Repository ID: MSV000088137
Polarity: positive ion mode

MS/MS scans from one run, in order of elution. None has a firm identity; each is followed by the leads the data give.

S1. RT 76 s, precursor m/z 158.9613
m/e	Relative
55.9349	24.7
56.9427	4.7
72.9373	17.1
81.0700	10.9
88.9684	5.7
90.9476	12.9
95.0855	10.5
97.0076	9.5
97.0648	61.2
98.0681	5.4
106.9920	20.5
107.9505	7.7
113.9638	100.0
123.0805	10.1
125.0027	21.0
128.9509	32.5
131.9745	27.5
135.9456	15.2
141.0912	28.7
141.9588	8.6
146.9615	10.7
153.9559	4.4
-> Reads as inorganic or metal-containing ion. Estimated probability 0.80.

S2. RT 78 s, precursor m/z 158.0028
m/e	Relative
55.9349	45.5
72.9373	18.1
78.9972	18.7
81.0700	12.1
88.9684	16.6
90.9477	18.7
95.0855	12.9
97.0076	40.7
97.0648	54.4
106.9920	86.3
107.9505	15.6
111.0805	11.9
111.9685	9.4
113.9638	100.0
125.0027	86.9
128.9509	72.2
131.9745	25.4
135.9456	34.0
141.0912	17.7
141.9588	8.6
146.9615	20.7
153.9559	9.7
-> Likely iron adduct ion: FeC5H10O2+. Estimated probability 0.97.

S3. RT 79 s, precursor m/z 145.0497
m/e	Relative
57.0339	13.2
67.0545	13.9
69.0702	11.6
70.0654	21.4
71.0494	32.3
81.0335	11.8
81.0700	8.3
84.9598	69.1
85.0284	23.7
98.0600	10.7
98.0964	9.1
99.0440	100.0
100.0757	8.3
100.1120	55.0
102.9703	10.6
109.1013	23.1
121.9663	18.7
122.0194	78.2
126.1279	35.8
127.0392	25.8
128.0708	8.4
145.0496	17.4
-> Mass differences fit H2O to 127.0392, CH2O2 to 99.0440, C2H4O2 to 85.0284, C2H2O3 to 71.0494. Low-mass fragments fit 127.0392 C6H7O3+, 99.0440 C5H7O2+, 85.0284 C4H5O2+, 81.0335 C5H5O+, 71.0494 C4H7O+, 69.0702 C5H9+, 67.0545 C5H7+, 57.0339 C3H5O+.

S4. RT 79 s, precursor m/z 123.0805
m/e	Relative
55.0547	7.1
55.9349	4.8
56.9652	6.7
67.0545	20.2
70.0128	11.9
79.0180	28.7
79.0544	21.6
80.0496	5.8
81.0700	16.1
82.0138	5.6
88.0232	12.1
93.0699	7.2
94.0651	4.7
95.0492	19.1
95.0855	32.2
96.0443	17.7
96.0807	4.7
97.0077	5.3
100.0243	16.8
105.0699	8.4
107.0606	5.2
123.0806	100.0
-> Ion C8H11O+, likely [M+H]+ of C8H10O; structure open. Estimated probability 0.83.
Annotated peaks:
  55.0547: C4H7+ (C4H4O lost)
  67.0545: C5H7+ (C3H4O lost)
  79.0180: C5H3O+ (C3H8 lost)
  79.0544: C6H7+ (C2H4O lost)
  81.0700: C6H9+ (C2H2O lost)
  93.0699: C7H9+ (CH2O lost)
  95.0492: C6H7O+ (C2H4 lost)
  95.0855: C7H11+ (CO lost)
  105.0699: C8H9+ (H2O lost)
  123.0806: C8H11O+ (precursor)
Candidates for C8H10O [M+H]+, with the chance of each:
  1-Phenylethanol, CC(O)c1ccccc1 (0.12)
  2-Phenylethanol, OCCc1ccccc1 (0.05)
  2-Methylbenzyl alcohol, Cc1ccccc1CO (0.05)
  something else (0.78)

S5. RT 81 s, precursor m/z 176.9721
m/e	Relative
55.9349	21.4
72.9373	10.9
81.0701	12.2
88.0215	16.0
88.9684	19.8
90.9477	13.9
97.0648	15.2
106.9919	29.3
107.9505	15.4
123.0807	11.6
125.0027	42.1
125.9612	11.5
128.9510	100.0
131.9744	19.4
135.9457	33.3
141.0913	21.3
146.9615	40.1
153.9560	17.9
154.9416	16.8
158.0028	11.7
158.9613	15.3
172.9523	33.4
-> Reads as inorganic or metal-containing ion. Estimated probability 0.80.

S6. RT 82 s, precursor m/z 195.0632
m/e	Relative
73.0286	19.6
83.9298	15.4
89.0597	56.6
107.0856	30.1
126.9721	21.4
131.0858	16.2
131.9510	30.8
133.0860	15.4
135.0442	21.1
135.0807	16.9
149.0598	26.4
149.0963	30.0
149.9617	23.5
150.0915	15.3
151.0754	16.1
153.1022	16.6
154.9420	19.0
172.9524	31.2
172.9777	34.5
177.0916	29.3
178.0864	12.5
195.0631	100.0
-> Low-mass fragments fit 89.0597 C4H9O2+, 73.0286 C3H5O2+. Possible markers: 89.0597 (polyethylene glycol unit).

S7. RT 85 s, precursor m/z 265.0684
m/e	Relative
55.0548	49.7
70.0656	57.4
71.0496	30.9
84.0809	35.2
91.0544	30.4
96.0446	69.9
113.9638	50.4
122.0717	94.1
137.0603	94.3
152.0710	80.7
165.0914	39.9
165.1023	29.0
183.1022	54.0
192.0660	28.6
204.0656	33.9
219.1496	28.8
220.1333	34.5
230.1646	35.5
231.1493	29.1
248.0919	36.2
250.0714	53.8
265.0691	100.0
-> Low-mass fragments fit 165.0914 C10H13O2+, 137.0603 C8H9O2+, 122.0717 C6H8N3+, 96.0446 C5H6NO+, 91.0544 C7H7+, 84.0809 C5H10N+, 71.0496 C4H7O+, 70.0656 C4H8N+, 55.0548 C4H7+. Possible markers: 91.0544 (benzyl or tropylium), 84.0809 (lysine or pipecolate immonium), 70.0656 (proline immonium).

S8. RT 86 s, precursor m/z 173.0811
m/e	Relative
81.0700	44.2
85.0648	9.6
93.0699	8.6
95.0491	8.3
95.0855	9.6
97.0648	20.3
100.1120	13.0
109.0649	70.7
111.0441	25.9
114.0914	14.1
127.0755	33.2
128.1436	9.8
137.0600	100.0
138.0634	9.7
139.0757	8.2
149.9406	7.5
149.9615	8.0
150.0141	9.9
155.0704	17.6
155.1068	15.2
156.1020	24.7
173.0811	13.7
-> Ion C8H13O4+, likely [M+H]+ of C8H12O4; structure open. Estimated probability 0.81.
Annotated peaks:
  81.0700: C6H9+ (C2H4O4 lost)
  85.0648: C5H9O+ (C3H4O3 lost)
  93.0699: C7H9+ (CH4O4 lost)
  95.0491: C6H7O+ (C2H6O3 lost)
  95.0855: C7H11+ (CH2O4 lost)
  97.0648: C6H9O+ (C2H4O3 lost)
  109.0649: C7H9O+ (CH2O2 + H2O lost)
  111.0441: C6H7O2+ (C2H6O2 lost)
  127.0755: C7H11O2+ (CH2O2 lost)
  137.0600: C8H9O2+ (2 H2O lost)
  155.0704: C8H11O3+ (H2O lost)
  173.0811: C8H13O4+ (precursor)

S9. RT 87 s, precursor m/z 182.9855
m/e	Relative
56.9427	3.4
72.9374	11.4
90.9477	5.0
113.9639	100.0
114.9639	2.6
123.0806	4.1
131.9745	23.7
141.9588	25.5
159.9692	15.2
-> Reads as inorganic or metal-containing ion. Estimated probability 0.80.

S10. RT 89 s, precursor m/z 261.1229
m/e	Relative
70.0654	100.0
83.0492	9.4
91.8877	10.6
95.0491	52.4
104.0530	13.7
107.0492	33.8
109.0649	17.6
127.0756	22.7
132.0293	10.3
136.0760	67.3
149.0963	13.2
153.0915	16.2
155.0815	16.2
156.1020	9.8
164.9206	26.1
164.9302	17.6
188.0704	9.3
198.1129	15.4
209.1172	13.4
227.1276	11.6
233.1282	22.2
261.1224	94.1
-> Likely cyclo(tyrosyl-prolyl), O=C1NC(Cc2ccc(O)cc2)C(=O)N2CCCC12 or a close isomer (C14H16N2O3, [M+H]+). Class: Carboxylic acids and derivatives. Estimated probability 0.79.
Annotated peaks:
  70.0654: C4H8N+ (C10H9NO3 lost)
  83.0492: C5H7O+ (C9H10N2O2 lost)
  95.0491: C6H7O+ (C8H10N2O2 lost)
  107.0492: C7H7O+ (C7H10N2O2 lost)
  109.0649: C7H9O+ (C7H8N2O2 lost)
  127.0756: C7H11O2+ (C7H6N2O lost)
  136.0760: C8H10NO+ (C6H7NO2 lost)
  149.0963: C10H13O+ (C4H4N2O2 lost)
  153.0915: C9H13O2+ (C5H4N2O lost)
  155.0815: C7H11N2O2+ (C7H6O lost)
  156.1020: C8H14NO2+ (C6H3NO lost)
  188.0704: C11H10NO2+ (C3H7NO lost)
  233.1282: C13H17N2O2+ (CO lost)
  261.1224: C14H17N2O3+ (precursor)
Candidates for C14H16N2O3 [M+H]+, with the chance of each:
  cyclo(tyrosyl-prolyl), O=C1NC(Cc2ccc(O)cc2)C(=O)N2CCCC12 (0.79)
  something else (0.21)

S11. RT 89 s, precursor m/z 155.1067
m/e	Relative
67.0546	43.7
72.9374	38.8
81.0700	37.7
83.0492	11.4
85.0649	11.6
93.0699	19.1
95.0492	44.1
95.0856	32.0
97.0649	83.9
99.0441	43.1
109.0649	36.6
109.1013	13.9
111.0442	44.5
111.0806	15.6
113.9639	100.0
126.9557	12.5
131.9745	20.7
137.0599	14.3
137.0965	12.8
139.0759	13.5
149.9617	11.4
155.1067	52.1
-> Ion C9H15O2+, likely [M+H]+ of C9H14O2; structure open. Estimated probability 0.88.
Annotated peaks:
  67.0546: C5H7+ (C4H8O2 lost)
  81.0700: C6H9+ (C3H6O2 lost)
  83.0492: C5H7O+ (C4H8O lost)
  85.0649: C5H9O+ (C4H6O lost)
  93.0699: C7H9+ (C2H6O2 lost)
  95.0492: C6H7O+ (C3H8O lost)
  95.0856: C7H11+ (C2H4O2 lost)
  97.0649: C6H9O+ (C3H6O lost)
  99.0441: C5H7O2+ (C4H8 lost)
  109.0649: C7H9O+ (C2H6O lost)
  109.1013: C8H13+ (CH2O2 lost)
  111.0442: C6H7O2+ (C3H8 lost)
  111.0806: C7H11O+ (C2H4O lost)
  137.0965: C9H13O+ (H2O lost)
  139.0759: C8H11O2+ (CH4 lost)
  155.1067: C9H15O2+ (precursor)

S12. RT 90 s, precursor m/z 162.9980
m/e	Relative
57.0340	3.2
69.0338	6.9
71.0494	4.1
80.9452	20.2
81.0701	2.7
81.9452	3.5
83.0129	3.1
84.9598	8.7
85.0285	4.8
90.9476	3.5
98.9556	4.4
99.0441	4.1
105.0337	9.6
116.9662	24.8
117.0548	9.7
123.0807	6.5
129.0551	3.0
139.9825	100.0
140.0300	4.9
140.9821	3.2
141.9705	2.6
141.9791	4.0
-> Reads as inorganic or metal-containing ion. Estimated probability 0.80.

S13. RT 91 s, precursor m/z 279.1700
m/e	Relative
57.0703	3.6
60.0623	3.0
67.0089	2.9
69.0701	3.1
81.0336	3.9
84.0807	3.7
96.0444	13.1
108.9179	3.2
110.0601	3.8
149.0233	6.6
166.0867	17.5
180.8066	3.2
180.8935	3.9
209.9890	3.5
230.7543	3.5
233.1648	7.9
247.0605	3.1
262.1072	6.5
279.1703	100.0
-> Ion formula probably C15H23N2O3+. Estimated probability 0.79.
Annotated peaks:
  57.0703: C4H9+
  69.0701: C5H9+
  81.0336: C5H5O+ (C10H18N2O2 lost)
  84.0807: C5H10N+ (C10H13NO3 lost)
  96.0444: C5H6NO+ (C10H17NO2 lost)
  110.0601: C6H8NO+ (C9H15NO2 lost)
  149.0233: C8H5O3+ (C7H18N2 lost)
  166.0867: C9H12NO2+ (C6H11NO lost)
  233.1648: C14H21N2O+ (CH2O2 lost)
  279.1703: C15H23N2O3+ (precursor)

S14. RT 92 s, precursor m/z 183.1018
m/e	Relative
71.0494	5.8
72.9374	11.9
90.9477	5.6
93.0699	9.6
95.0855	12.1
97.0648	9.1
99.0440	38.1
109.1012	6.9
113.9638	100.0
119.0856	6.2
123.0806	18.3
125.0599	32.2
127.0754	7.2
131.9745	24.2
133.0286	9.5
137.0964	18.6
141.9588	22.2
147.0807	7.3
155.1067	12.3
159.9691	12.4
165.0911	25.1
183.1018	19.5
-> Ion C10H15O3+, likely [M+H]+ of C10H14O3; structure open.

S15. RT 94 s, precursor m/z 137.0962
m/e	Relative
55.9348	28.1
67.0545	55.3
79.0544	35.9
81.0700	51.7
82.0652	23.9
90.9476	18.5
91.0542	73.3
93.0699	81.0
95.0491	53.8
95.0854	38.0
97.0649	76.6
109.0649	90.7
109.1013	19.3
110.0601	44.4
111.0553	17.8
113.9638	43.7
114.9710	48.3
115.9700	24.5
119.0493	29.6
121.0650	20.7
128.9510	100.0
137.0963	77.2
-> Composition C9H13O+; not identified further. Estimated probability 1.00.
Annotated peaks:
  67.0545: C5H7+ (C4H6O lost)
  79.0544: C6H7+ (C3H6O lost)
  81.0700: C6H9+ (C3H4O lost)
  91.0542: C7H7+ (C2H6O lost)
  93.0699: C7H9+ (C2H4O lost)
  95.0491: C6H7O+ (C3H6 lost)
  95.0854: C7H11+ (C2H2O lost)
  97.0649: C6H9O+ (C3H4 lost)
  109.0649: C7H9O+ (C2H4 lost)
  109.1013: C8H13+ (CO lost)
  121.0650: C8H9O+ (CH4 lost)
  137.0963: C9H13O+ (precursor)

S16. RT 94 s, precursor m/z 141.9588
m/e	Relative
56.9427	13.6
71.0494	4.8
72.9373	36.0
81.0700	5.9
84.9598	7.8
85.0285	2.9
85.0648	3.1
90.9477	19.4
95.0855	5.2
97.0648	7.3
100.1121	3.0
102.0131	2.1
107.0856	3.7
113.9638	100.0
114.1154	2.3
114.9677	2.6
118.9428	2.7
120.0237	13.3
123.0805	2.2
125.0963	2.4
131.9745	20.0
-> Reads as inorganic or metal-containing ion. Estimated probability 0.80.

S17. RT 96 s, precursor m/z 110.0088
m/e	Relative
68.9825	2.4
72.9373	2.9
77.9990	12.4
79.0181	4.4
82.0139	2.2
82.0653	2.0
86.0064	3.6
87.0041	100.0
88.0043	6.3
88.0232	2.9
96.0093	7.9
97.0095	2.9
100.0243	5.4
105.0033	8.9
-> Likely magnesium adduct ion: MgC3H4NO2+. Estimated probability 0.94.

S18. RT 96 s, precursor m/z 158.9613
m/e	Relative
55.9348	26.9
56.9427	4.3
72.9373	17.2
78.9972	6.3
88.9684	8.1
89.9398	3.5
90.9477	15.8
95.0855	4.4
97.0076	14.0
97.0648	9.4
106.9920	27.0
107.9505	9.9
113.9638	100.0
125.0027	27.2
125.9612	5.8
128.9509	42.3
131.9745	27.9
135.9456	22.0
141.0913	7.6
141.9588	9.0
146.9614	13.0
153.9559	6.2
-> Reads as inorganic or metal-containing ion. Estimated probability 0.80.

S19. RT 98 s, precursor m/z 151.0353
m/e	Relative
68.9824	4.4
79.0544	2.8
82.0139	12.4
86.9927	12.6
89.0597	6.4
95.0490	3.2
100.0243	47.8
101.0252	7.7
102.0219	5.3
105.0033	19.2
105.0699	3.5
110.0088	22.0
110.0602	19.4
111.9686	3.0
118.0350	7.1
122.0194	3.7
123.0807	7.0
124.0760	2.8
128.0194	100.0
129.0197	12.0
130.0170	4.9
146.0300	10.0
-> Likely magnesium adduct ion: MgC5H7N2O2+. Estimated probability 0.79.

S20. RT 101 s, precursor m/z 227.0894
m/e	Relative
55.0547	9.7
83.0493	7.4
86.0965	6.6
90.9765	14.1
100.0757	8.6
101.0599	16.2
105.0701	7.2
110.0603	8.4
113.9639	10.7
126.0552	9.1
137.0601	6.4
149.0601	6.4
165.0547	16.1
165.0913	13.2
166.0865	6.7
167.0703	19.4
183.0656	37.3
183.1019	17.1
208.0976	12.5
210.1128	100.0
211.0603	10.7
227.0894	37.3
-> Composition C9H16NaO5+; not identified further. Another ion of the same compound would help confirm this.

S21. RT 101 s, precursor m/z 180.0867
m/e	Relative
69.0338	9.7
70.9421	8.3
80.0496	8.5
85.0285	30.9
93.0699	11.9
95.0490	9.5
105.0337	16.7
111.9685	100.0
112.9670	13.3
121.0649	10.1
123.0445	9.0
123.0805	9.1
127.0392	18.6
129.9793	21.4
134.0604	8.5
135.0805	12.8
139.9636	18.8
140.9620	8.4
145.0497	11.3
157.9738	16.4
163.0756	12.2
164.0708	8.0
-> Ion formula probably C6H14NO5+. Much of the strong signal is not assigned to this ion.

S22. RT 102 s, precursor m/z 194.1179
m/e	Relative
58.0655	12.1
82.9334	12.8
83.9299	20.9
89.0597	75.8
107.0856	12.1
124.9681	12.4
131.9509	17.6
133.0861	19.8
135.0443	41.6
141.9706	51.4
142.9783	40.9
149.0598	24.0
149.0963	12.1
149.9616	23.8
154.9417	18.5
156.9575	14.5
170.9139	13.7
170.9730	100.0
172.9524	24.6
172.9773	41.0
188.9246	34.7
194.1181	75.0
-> Ion formula probably C11H16NO2+. This scan alone may not settle the call. Much of the strong signal is not assigned to this ion.
